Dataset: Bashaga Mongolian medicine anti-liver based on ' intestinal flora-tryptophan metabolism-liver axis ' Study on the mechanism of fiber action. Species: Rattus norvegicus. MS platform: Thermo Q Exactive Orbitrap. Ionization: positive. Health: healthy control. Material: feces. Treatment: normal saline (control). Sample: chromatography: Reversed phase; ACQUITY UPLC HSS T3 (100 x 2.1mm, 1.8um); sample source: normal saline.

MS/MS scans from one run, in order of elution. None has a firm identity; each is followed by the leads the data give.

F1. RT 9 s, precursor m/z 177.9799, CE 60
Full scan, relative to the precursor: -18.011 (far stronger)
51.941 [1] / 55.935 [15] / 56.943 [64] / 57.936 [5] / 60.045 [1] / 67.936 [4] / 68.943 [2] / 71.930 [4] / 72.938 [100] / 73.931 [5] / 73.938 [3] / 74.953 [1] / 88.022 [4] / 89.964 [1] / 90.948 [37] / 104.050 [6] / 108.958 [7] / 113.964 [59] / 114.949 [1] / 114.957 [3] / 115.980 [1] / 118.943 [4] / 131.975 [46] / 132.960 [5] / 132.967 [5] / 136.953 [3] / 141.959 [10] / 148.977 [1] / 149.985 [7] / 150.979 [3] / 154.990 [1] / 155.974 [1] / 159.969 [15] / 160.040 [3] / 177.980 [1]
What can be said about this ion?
Reads as inorganic or metal-containing ion. (p = 0.80)

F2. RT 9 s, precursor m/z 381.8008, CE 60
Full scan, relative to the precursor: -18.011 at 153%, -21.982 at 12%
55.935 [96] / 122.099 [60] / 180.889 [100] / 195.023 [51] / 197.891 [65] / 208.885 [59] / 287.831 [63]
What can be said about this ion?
Reads as inorganic or metal-containing ion. (p = 0.65)

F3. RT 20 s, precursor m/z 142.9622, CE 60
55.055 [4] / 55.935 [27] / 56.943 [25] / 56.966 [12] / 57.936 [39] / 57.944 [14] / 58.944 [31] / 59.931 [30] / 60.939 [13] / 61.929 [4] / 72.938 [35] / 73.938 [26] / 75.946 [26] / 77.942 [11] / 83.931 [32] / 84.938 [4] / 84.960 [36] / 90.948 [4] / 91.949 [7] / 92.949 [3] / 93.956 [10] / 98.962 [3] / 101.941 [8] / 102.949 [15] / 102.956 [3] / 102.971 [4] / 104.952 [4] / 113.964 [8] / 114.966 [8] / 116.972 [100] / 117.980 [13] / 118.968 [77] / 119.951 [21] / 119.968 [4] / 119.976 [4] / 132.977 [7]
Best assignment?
Reads as inorganic or metal-containing ion. (p = 0.80) The spectrum may be mixed.
